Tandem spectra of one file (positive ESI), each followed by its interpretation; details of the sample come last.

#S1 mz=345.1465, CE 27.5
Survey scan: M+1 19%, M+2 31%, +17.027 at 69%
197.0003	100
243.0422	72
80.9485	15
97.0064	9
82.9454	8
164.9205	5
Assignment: Ion formula C18H26KO4+; adduct and structure open. This ion alone may not settle the call. Much of the strong signal is not assigned to this ion. Elutes at 1.6 min.

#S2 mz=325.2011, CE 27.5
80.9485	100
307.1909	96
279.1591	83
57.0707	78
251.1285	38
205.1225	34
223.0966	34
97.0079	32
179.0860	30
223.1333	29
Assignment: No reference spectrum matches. No formula scored well. Losses from the precursor: H2O to 307.1909, C2H6O to 279.1591. By mass alone: 57.0707 C4H9+. The spectrum may be mixed. Elutes at 1.6 min.

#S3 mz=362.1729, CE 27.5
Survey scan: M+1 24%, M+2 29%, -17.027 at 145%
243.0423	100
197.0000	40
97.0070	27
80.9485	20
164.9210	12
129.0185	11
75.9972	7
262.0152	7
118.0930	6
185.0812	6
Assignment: Tentative composition C18H29KNO4+. This ion alone may not settle the call. Much of the strong signal is not assigned to this ion. Elutes at 1.6 min.

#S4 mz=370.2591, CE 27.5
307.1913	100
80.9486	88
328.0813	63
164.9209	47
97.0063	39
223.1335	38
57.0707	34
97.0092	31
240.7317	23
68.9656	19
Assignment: Tentative composition C20H36NO5+. Much of the strong signal is not assigned to this ion. The spectrum may be mixed. Elutes at 1.6 min.

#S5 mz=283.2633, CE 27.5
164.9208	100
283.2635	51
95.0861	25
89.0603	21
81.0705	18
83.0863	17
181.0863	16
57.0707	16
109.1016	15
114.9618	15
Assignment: C18H35O2+; most likely C18H34O2 as [M+H]+. No structure assigned. Much of the strong signal is not assigned to this ion. The spectrum may be mixed. Elutes at 1.6 min.

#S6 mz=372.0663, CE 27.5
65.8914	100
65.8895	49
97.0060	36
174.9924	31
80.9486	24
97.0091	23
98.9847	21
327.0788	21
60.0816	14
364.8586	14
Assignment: Likely inorganic or metal-containing ion. This scan alone may not settle the call. Estimated probability 0.78. The spectrum may be mixed. Elutes at 1.6 min.

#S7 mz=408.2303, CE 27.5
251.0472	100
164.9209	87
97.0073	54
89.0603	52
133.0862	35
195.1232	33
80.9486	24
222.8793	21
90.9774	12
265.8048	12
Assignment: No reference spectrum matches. No formula scored well. By mass alone: 133.0862 C6H13O3+, 89.0603 C4H9O2+. Often a marker: 133.0862 (polyethylene glycol unit), 89.0603 (polyethylene glycol unit); isomers are possible. The spectrum may be mixed. Elutes at 1.6 min.

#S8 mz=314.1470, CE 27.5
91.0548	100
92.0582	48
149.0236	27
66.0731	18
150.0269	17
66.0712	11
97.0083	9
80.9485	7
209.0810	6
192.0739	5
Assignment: Likely Benzyl butyl phthalate, CCCCOC(=O)c1ccccc1C(=O)OCc1ccccc1 or a close isomer (C19H20O4, [M+H]+). Class: Benzene and substituted derivatives. What was isolated is the M+1 isotope of that ion. Estimated probability 0.77. The spectrum may be mixed. Elutes at 1.6 min.

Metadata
Species: Homo sapiens
Acquired on: Thermo Q Exactive Orbitrap
Extract: hexane phase
Method: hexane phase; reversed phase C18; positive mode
Material: Adipocyte spheroids
Strain: TERT-hWA
Treatment: adipogenic differentiation cocktail
Time: day 19
Dataset: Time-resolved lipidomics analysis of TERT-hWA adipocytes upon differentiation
